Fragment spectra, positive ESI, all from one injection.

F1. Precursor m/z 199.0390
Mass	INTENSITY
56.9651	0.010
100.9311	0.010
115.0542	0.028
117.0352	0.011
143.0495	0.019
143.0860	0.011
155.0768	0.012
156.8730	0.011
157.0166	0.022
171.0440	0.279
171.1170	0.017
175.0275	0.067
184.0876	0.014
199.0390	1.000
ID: Mass differences fit CO to 171.0440. Ranked ion formulas (unconfirmed): C12H7O3+ (score 0.81, explains 36%). Top candidate: [M+H]+ of C12H6O3. Assuming C12H7O3+: fragments: 171.0440 C11H7O2+, 143.0495 C10H7O+, 115.0542 C9H7+. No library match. Observed at 6.6 min.

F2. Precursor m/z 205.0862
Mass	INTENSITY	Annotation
91.0544	0.034	C7H7+
115.0538	0.030	C9H7+
117.0700	0.074	C9H9+
121.0648	0.047	C8H9O+
145.0650	0.052	C10H9O+
149.0962	0.046	C10H13O+
163.0393	0.268	C9H7O3+
163.0756	0.025	C10H11O2+
173.0602	0.039	C11H9O2+
177.0548	0.060	C10H9O3+
177.0910	0.159	C11H13O2+
181.0496	0.295
190.0249	0.030
205.0861	1.000	C12H13O3+ precursor
ID: Ion formula C12H13O3+; adduct and structure open. Observed at 10.5 min.

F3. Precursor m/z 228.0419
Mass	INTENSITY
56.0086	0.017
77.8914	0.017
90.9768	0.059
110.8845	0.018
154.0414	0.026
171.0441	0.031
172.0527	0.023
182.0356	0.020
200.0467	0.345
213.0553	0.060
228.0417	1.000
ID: Mass differences fit CO to 200.0467. Ranked ion formulas (unconfirmed): C9H11NO4P+ (score 0.72, explains 51%). Top candidate: [M+H]+ of C9H10NO4P. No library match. Observed at 8.0 min.

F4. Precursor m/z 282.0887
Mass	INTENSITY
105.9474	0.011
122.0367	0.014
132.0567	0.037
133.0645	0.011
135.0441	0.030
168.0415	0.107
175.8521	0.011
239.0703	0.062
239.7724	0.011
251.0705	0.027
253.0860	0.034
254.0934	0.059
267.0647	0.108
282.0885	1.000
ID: Mass differences fit CO to 254.0934. Low-mass fragments fit 133.0645 C9H9O+. Ranked ion formulas (unconfirmed): C13H17NO4P+ (score 0.09, explains 73%). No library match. Observed at 7.6 min.

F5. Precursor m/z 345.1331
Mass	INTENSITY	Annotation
269.0826	0.036
271.0968	0.071	C16H15O4+
286.1195	0.040	C17H18O4+•
287.0912	0.143	C16H15O5+
297.0761	0.096	C17H13O5+
299.0910	0.075	C17H15O5+
300.0620	0.044
301.1071	0.095	C17H17O5+
302.1133	0.040
312.0981	0.100
314.1110	0.050
315.0863	0.355	C17H15O6+
330.1086	0.363
345.1329	1.000	C19H21O6+ precursor
ID: Likely formula C19H20O6 ([M+H]+, ion C19H21O6+). Observed at 7.7 min.
Chance of each structure for C19H20O6 [M+H]+: 2-(3,5-dimethoxyphenyl)-4,5,6-trimethoxy-1-benzofuran, COc1cc(OC)cc(-c2cc3c(OC)c(OC)c(OC)cc3o2)c1 0.19 | 4,6-dimethoxy-2-(3,4,5-trimethoxyphenyl)-1-benzofuran, COc1cc(OC)c2cc(-c3cc(OC)c(OC)c(OC)c3)oc2c1 0.11 | other 0.70

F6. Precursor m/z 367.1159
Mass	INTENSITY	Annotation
96.9227	0.078
203.0706	0.297	C12H11O3+
267.0630	1.000	C14H12NaO4+
295.2402	0.076
348.8459	0.072
367.1144	0.448	C19H20NaO6+ precursor
ID: Likely formula C19H20O6 ([M+Na]+, ion C19H20NaO6+). A better scan would help confirm this. Observed at 8.1 min.
Chance of each structure for C19H20O6 [M+Na]+: Lasepitin, CC=C(C)C(=O)OC1c2c(ccc3ccc(=O)oc23)OC(C)(C)C1O 0.16 | Isolaserpitin, CC=C(C)C(=O)OC1C(O)c2c(ccc3ccc(=O)oc23)OC1(C)C 0.03 | other 0.81

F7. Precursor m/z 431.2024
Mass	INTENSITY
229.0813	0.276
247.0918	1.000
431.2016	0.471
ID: Ranked ion formulas (unconfirmed): C19H31N2O9+ (score 0.58, explains 82%). Assuming C19H31N2O9+: fragment formulas: 247.0918 C9H15N2O6+, 229.0813 C9H13N2O5+. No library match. Observed at 6.2 min.

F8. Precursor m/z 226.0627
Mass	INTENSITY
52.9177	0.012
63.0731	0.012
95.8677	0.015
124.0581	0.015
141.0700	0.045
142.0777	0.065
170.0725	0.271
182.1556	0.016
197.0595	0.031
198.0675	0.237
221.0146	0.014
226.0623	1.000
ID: Mass differences fit CO to 198.0675. Ranked ion formulas (unconfirmed): C10H13NO3P+ (score 0.11, explains 70%). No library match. Observed at 7.2 min.

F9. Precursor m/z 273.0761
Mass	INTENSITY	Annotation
174.0674	0.019
185.0591	0.015
202.0625	0.024
213.0546	0.117	C13H9O3+
230.0567	0.036
245.0800	0.016
258.0523	0.499	C14H10O5+•
273.0757	1.000	C15H13O5+ precursor
ID: Tentatively Griseoxanthone C, COc1cc(O)c2c(=O)c3c(C)cc(O)cc3oc2c1 or a related isomer (C15H12O5, [M+H]+). Observed at 7.9 min.
Chance of each structure for C15H12O5 [M+H]+: Griseoxanthone C, COc1cc(O)c2c(=O)c3c(C)cc(O)cc3oc2c1 0.20 | Rubrofusarin, COc1cc(O)c2c(O)c3c(=O)cc(C)oc3cc2c1 0.04 | other 0.76

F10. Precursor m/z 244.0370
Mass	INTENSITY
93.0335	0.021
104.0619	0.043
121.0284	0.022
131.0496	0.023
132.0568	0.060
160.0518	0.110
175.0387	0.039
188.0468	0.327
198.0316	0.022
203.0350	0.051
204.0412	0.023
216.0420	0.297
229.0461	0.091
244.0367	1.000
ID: Likely calcium adduct ion: CaC8H11N3O2Na+. Observed at 7.9 min.

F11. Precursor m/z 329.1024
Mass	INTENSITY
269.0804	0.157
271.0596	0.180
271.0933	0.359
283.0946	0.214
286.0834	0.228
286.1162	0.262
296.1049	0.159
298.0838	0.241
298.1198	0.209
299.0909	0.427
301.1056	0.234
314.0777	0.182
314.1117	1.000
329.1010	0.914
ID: Ion formula probably C18H17O6+. Observed at 7.7 min.

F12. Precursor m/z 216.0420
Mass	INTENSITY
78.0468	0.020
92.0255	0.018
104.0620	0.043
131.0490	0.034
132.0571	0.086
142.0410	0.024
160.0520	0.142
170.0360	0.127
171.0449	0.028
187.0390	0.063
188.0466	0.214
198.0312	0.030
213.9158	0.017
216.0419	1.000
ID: Mass differences fit H2O to 198.0312, CO to 188.0466, CH2O2 to 170.0360, C2H2O3 to 142.0410. Ranked ion formulas (unconfirmed): C8H11NO4P+ (score 0.84, explains 84%). Top candidate: [M+H]+ of C8H10NO4P. Assuming C8H11NO4P+: fragments: 198.0312 C8H9NO3P+, 188.0466 C7H11NO3P+. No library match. Observed at 8.0 min.

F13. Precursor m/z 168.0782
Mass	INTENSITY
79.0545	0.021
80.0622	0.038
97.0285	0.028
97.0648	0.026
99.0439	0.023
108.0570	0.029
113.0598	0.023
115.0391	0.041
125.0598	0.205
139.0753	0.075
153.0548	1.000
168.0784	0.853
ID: Low-mass fragments fit 153.0548 C8H9O3+, 125.0598 C7H9O2+. Ranked ion formulas (unconfirmed): C5H15NO3P+ (score 0.47, explains 82%). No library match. Observed at 10.5 min.

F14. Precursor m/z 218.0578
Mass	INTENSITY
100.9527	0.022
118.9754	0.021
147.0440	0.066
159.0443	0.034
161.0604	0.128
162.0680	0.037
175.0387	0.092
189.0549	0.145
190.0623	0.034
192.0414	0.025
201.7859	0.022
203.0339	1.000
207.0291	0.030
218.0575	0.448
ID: Likely calcium adduct ion: CaC6H14N2O4+. Observed at 10.5 min.

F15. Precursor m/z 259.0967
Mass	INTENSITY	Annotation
56.0438	0.009
64.0389	0.012
68.9536	0.010
83.0649	0.010
117.0250	0.013
139.8819	0.012
171.0805	0.028	C12H11O+
201.0548	0.020	C12H9O3+
226.0617	0.020
227.0705	0.035	C14H11O3+
229.0486	0.103
243.0651	0.081	C14H11O4+
244.0732	0.208	C14H12O4+•
259.0965	1.000	C15H15O4+ precursor
ID: Tentatively Xanthoxyletin, COc1c2c(cc3oc(=O)ccc13)OC(C)(C)C=C2 or a related isomer (C15H14O4, [M+H]+). Observed at 7.2 min.
Chance of each structure for C15H14O4 [M+H]+: Xanthoxyletin, COc1c2c(cc3oc(=O)ccc13)OC(C)(C)C=C2 0.24 | 5-Methoxyseselin, COc1cc2c(c3oc(=O)ccc13)C=CC(C)(C)O2 0.05 | other 0.71

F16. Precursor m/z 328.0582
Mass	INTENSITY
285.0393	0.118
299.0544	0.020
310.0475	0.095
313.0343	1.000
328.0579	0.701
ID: Ranked ion formulas (unconfirmed): C13H15NO7P+ (score 0.88, explains 94%); C18H11NNaO4+ (score 0.09, explains 94%). Top candidate: [M+H]+ of C13H14NO7P. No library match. Observed at 10.0 min.

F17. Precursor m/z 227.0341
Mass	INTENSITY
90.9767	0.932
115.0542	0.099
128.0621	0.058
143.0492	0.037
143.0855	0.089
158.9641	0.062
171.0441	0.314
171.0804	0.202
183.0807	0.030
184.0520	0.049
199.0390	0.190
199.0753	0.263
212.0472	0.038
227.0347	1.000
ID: Mass differences fit CO to 199.0390. No formula scored well. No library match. Observed at 10.1 min.

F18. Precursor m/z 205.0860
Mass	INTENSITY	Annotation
91.0541	0.026	C7H7+
117.0700	0.084	C9H9+
119.0856	0.025	C9H11+
121.0646	0.036	C8H9O+
145.0647	0.065	C10H9O+
149.0964	0.060	C10H13O+
163.0390	0.283	C9H7O3+
163.0753	0.034	C10H11O2+
173.0232	0.036
173.0597	0.030	C11H9O2+
177.0552	0.072	C10H9O3+
177.0909	0.196	C11H13O2+
181.0495	0.324
205.0859	1.000	C12H13O3+ precursor
ID: Ion formula C12H13O3+; adduct and structure open. Observed at 11.3 min.

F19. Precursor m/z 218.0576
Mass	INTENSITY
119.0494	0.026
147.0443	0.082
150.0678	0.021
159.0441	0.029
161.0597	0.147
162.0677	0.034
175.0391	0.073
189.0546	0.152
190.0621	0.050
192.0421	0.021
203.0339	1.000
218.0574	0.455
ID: Likely calcium adduct ion: CaC6H14N2O4+. Observed at 11.4 min.

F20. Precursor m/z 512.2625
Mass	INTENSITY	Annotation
221.0789	0.194	C10H14NaO4+
298.1438	0.073	C18H20NO3+
314.1733	0.221	C17H25NNaO3+
512.2610	1.000	C27H39NNaO7+ precursor
ID: Tentatively Isomigrastatin, COC1C=CCCC=CC(=O)OC(C(C)=CC(C)C(=O)CCCC2CC(=O)N=C(O)C2)C(C)C1O (C27H39NO7, [M+Na]+). Observed at 6.5 min.
Chance of each structure for C27H39NO7 [M+Na]+: Isomigrastatin, COC1C=CCCC=CC(=O)OC(C(C)=CC(C)C(=O)CCCC2CC(=O)N=C(O)C2)C(C)C1O 0.53 | COC1C=CCCC=CC(=O)OC(C(C)C(=O)CCCN2C(=O)CCCC2=O)C(C)=CC(C)C1O 0.03 | other 0.44

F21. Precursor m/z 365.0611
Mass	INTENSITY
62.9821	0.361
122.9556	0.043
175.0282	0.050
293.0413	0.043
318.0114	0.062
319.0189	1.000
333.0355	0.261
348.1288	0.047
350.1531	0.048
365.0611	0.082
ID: Mass differences fit CH4O to 333.0355, C2H6O to 319.0189. No formula scored well. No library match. Observed at 7.1 min.

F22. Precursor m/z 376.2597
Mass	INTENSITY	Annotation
57.0704	0.133	C4H9+ from *C(C)(C)C
126.0547	0.010	C6H8NO2+
208.1434	0.007
209.1285	0.077	C11H17N2O2+
210.1126	0.010	C11H16NO3+
218.1280	0.016	C12H16N3O+
219.1126	0.009	C12H15N2O2+
275.1751	0.037	C16H23N2O2+ from *c1cc(NC(=O)C(C)(C)C)cc(NC(=O)C(C)(C)C)c1
292.2015	0.062	C16H26N3O2+ from *Nc1cc(NC(=O)C(C)(C)C)cc(NC(=O)C(C)(C)C)c1
293.1857	0.085	C16H25N2O3+
293.2164	0.007
302.1862	0.156	C17H24N3O2+
358.2496	0.014	C21H32N3O2+
376.2594	1.000	C21H34N3O3+ precursor
ID: Likely CC(C)(C)C(=O)Nc1cc(NC(=O)C(C)(C)C)cc(NC(=O)C(C)(C)C)c1 (C21H33N3O3, [M+H]+). Likely class: Benzene and substituted derivatives. Observed at 8.5 min.
Chance of each structure for C21H33N3O3 [M+H]+: CC(C)(C)C(=O)Nc1cc(NC(=O)C(C)(C)C)cc(NC(=O)C(C)(C)C)c1 0.75 | other 0.25

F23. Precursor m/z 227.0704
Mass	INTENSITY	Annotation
90.9767	0.842
115.0543	0.103	C9H7+
128.0622	0.048
143.0493	0.041	C10H7O+
143.0855	0.075	C11H11+
158.9643	0.051
171.0441	0.337	C11H7O2+
171.0804	0.176	C12H11O+
181.0649	0.026
184.0520	0.056
199.0391	0.208	C12H7O3+
199.0755	0.242	C13H11O2+
212.0471	0.033
227.0700	1.000	C14H11O3+ precursor
ID: Ion formula C14H11O3+; adduct and structure open. Observed at 10.1 min.
Chance of each structure: 8-(2-hydroxypropan-2-yl)furo[2,3-h]chromen-2-one, CC(C)(O)c1cc2c(ccc3ccc(=O)oc32)o1 as [M+H-H2O]+ 0.04 | 9-prop-2-enylfuro[3,2-g]chromen-7-one, C=CCc1c2occc2cc2ccc(=O)oc12 as [M+H]+ 0.04 | Oroselone, C=C(C)c1cc2c(ccc3ccc(=O)oc32)o1 as [M+H]+ 0.03 | other 0.89

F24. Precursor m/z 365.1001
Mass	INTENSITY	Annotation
63.0239	0.031	C5H3+
113.9621	0.032
233.9933	0.041
297.0985	0.042
335.0522	0.302	C17H12NaO6+
349.0666	0.041
350.0758	0.161	C18H15NaO6+•
365.0995	1.000	C19H18NaO6+ precursor
ID: Tentatively 6-Demethoxytangeretin, COc1ccc(-c2cc(=O)c3c(OC)cc(OC)c(OC)c3o2)cc1 or a related isomer (C19H18O6, [M+Na]+). Observed at 7.6 min.
Chance of each structure for C19H18O6 [M+Na]+: Scutellarein tetramethyl ether, COc1ccc(-c2cc(=O)c3c(OC)c(OC)c(OC)cc3o2)cc1 0.30 | 6-Demethoxytangeretin, COc1ccc(-c2cc(=O)c3c(OC)cc(OC)c(OC)c3o2)cc1 0.07 | other 0.63

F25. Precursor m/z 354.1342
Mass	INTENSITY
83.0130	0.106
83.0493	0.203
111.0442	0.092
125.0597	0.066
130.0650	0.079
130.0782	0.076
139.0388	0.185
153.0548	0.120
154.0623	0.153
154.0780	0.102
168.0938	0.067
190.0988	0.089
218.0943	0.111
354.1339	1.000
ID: Ranked ion formulas (unconfirmed): C20H20NO5+ (score 0.86, explains 97%). Top candidate: [M+H]+ of C20H19NO5. Assuming C20H20NO5+: peaks explained: 153.0548 C8H9O3+, 139.0388 C7H7O3+, 130.0650 C9H8N+, 125.0597 C7H9O2+, 111.0442 C6H7O2+, 83.0493 C5H7O+, 83.0130 C4H3O2+. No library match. Observed at 10.6 min.

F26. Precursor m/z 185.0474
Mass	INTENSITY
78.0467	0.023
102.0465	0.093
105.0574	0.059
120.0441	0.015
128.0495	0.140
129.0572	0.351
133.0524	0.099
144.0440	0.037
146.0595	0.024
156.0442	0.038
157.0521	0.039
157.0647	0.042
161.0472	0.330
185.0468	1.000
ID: Mass differences fit CO to 157.0521. Low-mass fragments fit 144.0440 C9H6NO+, 128.0495 C9H6N+. Ranked ion formulas (unconfirmed): C7H10N2O2P+ (score 0.11, explains 82%). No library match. Observed at 5.8 min.

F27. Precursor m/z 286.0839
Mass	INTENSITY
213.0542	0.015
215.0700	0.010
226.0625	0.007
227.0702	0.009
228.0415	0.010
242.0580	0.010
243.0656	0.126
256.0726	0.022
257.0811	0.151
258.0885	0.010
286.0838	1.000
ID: Mass differences fit CH2O to 256.0726. Ranked ion formulas (unconfirmed): C12H17NO5P+ (score 0.64, explains 92%); C17H13NNaO2+ (score 0.11, explains 100%). Top candidate: [M+H]+ of C12H16NO5P. Assuming C12H17NO5P+: assigned ions: 258.0885 C11H17NO4P+, 256.0726 C11H15NO4P+, 242.0580 C10H13NO4P+, 228.0415 C9H11NO4P+, 226.0625 C10H13NO3P+. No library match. Observed at 6.0 min.

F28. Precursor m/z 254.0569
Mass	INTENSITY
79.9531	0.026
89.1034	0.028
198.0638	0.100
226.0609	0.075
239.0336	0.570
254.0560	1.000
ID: Mass differences fit CO to 226.0609. Ranked ion formulas (unconfirmed): C11H13NO4P+ (score 0.12, explains 45%). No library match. Observed at 10.1 min.

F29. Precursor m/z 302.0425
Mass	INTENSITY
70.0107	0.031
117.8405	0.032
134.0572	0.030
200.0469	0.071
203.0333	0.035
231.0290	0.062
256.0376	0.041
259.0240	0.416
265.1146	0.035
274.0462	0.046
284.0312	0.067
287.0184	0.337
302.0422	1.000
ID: Mass differences fit H2O to 284.0312. Ranked ion formulas (unconfirmed): C11H13NO7P+ (score 0.62, explains 77%); C16H9NNaO4+ (score 0.29, explains 77%). Top candidate: [M+H]+ of C11H12NO7P. Assuming C11H13NO7P+: fragments: 284.0312 C11H11NO6P+, 256.0376 C10H11NO5P+, 203.0333 C11H7O4+, 200.0469 C8H11NO3P+. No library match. Observed at 10.0 min.

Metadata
Mass spectrometer: Q Exactive
Preparation in this study: Pooled natural product library plates 8, 10, 18, 20 and 28 analysed by LC-MS/MS on a Q Exactive with varying in-source fragmentation energies and ddMS2 collision energies.
Run details: method: ddMS2 collision energy 45 eV with in-source fragmentation; run type: standard; material: NIH natural products library pooled plates 8, 10, 18, 20, 28
Project: IIN - Benchmarking dataset - NIH Natural Products - Dilutions and in-source fragmentation experiments
MassIVE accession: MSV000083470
